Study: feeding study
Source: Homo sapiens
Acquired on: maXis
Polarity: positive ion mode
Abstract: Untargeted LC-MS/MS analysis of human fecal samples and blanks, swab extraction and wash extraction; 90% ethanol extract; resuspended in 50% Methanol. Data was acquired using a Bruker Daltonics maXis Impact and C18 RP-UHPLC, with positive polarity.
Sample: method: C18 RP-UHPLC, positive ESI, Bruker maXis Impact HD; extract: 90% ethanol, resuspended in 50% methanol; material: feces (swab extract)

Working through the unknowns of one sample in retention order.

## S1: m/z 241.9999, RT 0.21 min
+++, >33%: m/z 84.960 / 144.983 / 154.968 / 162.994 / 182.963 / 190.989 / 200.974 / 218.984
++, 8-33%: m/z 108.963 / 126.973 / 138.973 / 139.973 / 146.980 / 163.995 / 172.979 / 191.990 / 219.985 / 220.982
Reads as inorganic or metal-containing ion.

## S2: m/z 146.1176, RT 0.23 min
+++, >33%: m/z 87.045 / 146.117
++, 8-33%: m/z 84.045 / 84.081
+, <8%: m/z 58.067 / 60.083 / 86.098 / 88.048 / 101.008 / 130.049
Tentatively Acetylcholine, CC(=O)OCC[N+](C)(C)C (C7H16NO2, [M]+).
Structure candidates for C7H16NO2 [M]+, most likely first: Acetylcholine, CC(=O)OCC[N+](C)(C)C, p=0.56; Deoxycarnitine, C[N+](C)(C)CCCC(=O)O, p=0.09; none of these, p=0.35
Peak formulas, by exact mass: 84.045: C4H6NO+ loss of C3H10O; 84.081: C5H10N+ loss of C2H6O2; 87.045: C4H7O2+ loss of C3H9N; 146.117: C7H16NO2+ precursor

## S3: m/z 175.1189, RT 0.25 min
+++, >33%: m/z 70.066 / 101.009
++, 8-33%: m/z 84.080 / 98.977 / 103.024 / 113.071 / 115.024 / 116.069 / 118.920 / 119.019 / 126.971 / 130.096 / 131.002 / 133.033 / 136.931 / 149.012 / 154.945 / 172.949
Tentatively Arginine, NC(N)=NCCCC(N)C(=O)O (C6H14N4O2, [M+H]+). Some main peaks are unassigned, so the spectrum may be mixed.

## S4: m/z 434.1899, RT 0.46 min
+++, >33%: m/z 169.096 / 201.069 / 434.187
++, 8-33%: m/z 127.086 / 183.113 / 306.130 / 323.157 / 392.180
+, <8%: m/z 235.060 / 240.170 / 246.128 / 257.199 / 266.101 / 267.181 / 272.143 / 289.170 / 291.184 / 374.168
Ion C17H32N5O4S2+, likely [M+H]+ of C17H31N5O4S2; structure open. A better scan would help confirm this.
Peak formulas, by exact mass: 127.086: C6H11N2O+; 169.096: C8H13N2O2+; 183.113: C9H15N2O2+; 240.170: C12H22N3O2+ loss of C5H10N2O2S2; 246.128: C10H20N3O2S+ loss of C7H12N2O2S; 257.199: C12H25N4O2+ loss of C5H7NO2S2; 267.181: C13H23N4O2+ loss of C4H9NO2S2; 272.143: C12H22N3O2S+ loss of C5H10N2O2S; 289.170: C12H25N4O2S+ loss of C5H7NO2S; 374.168: C15H28N5O2S2+ loss of C2H4O2; 392.180: C15H30N5O3S2+ loss of C2H2O; 434.187: C17H32N5O4S2+ precursor

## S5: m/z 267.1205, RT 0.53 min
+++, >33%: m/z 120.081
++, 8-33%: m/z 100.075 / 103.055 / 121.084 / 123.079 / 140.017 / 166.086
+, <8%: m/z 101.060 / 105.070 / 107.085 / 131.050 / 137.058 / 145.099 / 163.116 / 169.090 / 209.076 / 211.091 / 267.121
Low-mass fragments fit 120.081 C8H10N+. Commonly read as 120.081 (phenylalanine immonium), though other structures fit.

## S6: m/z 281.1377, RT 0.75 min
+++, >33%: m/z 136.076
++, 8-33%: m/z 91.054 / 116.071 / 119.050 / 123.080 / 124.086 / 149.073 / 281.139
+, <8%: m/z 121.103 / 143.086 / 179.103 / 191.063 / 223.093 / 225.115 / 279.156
Low-mass fragments fit 143.086 C11H11+, 121.103 C9H13+, 116.071 C5H10NO2+.

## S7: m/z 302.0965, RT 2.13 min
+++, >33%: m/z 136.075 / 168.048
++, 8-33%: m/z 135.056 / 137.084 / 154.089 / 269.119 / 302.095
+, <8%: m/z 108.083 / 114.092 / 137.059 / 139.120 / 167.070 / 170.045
Tentatively Cc1c[nH]c(CSc2nc3ccc(O)cc3[nH]2)c(C)c1=O (C15H15N3O2S, [M+H]+). Class: Benzimidazoles.
Structure candidates for C15H15N3O2S [M+H]+, most likely first: Cc1c[nH]c(CSc2nc3ccc(O)cc3[nH]2)c(C)c1=O, p=0.56; COc1ccnc(CSc2nc3c(O)cccc3[nH]2)c1C (in silico), p=0.04; none of these, p=0.40
Peak formulas, by exact mass: 135.056: C7H7N2O+ loss of C8H9NOS; 136.075: C8H10NO+ loss of C7H6N2OS; 168.048: C8H10NOS+ loss of C7H6N2O; 302.095: C15H16N3O2S+ precursor

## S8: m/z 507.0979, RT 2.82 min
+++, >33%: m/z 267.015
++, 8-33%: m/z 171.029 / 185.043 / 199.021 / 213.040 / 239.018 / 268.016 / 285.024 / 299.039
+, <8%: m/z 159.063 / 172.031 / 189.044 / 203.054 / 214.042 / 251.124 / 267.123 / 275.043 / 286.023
Ion C19H23O16+, likely [M+H]+ of C19H22O16; structure open.
Peak formulas, by exact mass: 171.029: C7H7O5+; 185.043: C8H9O5+; 203.054: C8H11O6+; 213.040: C9H9O6+; 239.018: C10H7O7+; 267.015: C11H7O8+; 267.123: C14H19O5+; 285.024: C11H9O9+; 299.039: C12H11O9+

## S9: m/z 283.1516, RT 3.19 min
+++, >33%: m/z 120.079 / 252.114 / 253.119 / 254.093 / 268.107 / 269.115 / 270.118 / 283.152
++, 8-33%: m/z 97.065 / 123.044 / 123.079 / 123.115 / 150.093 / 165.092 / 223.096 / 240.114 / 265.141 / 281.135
Mass differences fit H2O to 265.141.

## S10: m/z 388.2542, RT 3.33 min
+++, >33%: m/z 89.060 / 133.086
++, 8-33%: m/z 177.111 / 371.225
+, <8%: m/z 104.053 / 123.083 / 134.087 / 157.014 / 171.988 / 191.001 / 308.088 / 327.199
Likely Octaethylene glycol, OCCOCCOCCOCCOCCOCCOCCOCCO (C16H34O9, [M+NH4]+). Class: Organooxygen compounds.
Structure candidates for C16H34O9 [M+NH4]+, most likely first: Octaethylene glycol, OCCOCCOCCOCCOCCOCCOCCOCCO, p=0.89; none of these, p=0.11
Peak formulas, by exact mass: 89.060: C4H9O2+; 133.086: C6H13O3+; 157.014: C6H5O5+; 177.111: C8H17O4+; 327.199: C14H31O8+ loss of C2H7NO; 371.225: C16H35O9+ loss of NH3

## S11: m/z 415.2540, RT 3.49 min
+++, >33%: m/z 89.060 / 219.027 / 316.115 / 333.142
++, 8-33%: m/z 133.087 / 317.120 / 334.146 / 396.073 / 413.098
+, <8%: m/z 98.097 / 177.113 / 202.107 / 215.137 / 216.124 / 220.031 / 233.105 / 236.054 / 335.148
Tentative composition C18H39O10+. Some main peaks are unassigned, so the spectrum may be mixed.

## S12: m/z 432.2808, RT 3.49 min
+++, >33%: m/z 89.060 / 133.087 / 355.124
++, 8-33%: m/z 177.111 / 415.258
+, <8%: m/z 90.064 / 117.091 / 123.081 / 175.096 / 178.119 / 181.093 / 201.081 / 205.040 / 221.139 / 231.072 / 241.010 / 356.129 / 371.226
Likely Nonaethylene glycol, OCCOCCOCCOCCOCCOCCOCCOCCOCCO (C18H38O10, [M+NH4]+). Class: Organooxygen compounds.
Structure candidates for C18H38O10 [M+NH4]+, most likely first: Nonaethylene glycol, OCCOCCOCCOCCOCCOCCOCCOCCOCCO, p=0.83; none of these, p=0.17
Peak formulas, by exact mass: 89.060: C4H9O2+; 133.087: C6H13O3+; 177.111: C8H17O4+; 371.226: C16H35O9+ loss of C2H7NO; 415.258: C18H39O10+ loss of NH3

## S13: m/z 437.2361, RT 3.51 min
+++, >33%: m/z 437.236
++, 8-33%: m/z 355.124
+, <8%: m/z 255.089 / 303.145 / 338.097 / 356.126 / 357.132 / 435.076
The ion is C18H38NaO10+. This ion alone may not settle the call.

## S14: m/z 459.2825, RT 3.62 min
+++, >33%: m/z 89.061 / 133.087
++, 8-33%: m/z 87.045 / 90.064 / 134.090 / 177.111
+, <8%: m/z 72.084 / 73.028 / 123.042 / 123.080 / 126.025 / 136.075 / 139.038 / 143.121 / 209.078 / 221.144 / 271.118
Likely decaethylene glycol, OCCOCCOCCOCCOCCOCCOCCOCCOCCOCCO (C20H42O11, [M+H]+). Class: Organooxygen compounds.
Structure candidates for C20H42O11 [M+H]+, most likely first: decaethylene glycol, OCCOCCOCCOCCOCCOCCOCCOCCOCCOCCO, p=0.89; none of these, p=0.11
Peak formulas, by exact mass: 73.028: C3H5O2+; 87.045: C4H7O2+; 89.061: C4H9O2+; 133.087: C6H13O3+; 139.038: C7H7O3+; 177.111: C8H17O4+

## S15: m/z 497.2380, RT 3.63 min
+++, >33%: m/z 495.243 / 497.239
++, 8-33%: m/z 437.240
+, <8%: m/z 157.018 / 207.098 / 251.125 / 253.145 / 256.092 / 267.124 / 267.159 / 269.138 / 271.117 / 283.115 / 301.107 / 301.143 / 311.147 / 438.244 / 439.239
Tentative composition C20H42KO11+. This ion alone may not settle the call. Some main peaks are unassigned, so the spectrum may be mixed.
